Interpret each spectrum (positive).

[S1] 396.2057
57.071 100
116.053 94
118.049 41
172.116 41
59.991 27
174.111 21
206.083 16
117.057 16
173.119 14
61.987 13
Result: Fragments with one fitting formula: 57.071 C4H9+. Retention time: 42.8 min.

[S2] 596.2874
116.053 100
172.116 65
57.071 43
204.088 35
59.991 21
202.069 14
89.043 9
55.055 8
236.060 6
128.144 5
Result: Fragments with one fitting formula: 128.144 C8H18N+, 57.071 C4H9+, 55.055 C4H7+. Tentative formulas, best first: C28H47NNaO9S+ (94% of fragment height). Retention time: 42.9 min.

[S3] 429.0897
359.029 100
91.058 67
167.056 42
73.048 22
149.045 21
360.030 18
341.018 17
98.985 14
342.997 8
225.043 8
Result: Reads as siloxane background ion. Retention time: 42.9 min.

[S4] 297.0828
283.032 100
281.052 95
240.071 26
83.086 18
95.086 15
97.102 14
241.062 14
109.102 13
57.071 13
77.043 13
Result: Fragments with one fitting formula: 95.086 C7H11+, 83.086 C6H11+, 57.071 C4H9+. Retention time: 42.8 min.

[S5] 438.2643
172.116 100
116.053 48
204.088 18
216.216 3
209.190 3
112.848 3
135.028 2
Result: Tentative formulas, best first: C19H40N3O6S+ (88% of fragment height). Retention time: 42.9 min.

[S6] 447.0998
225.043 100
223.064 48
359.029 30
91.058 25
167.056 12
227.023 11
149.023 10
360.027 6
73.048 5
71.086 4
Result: Reads as siloxane background ion. Retention time: 42.9 min.

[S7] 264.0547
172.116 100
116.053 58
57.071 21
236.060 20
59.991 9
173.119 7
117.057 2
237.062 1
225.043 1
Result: Precursor loses CO to 236.060. Fragments with one fitting formula: 57.071 C4H9+. Retention time: 42.9 min.

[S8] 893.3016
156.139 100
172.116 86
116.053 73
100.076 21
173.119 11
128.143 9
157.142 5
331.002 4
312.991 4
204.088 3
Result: Fragments with one fitting formula: 128.143 C8H18N+, 100.076 C5H10NO+. Retention time: 42.9 min.

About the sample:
Source given for the study: environmental samples
Material: fracking fluid
Method: amino acid targeted analysis
Data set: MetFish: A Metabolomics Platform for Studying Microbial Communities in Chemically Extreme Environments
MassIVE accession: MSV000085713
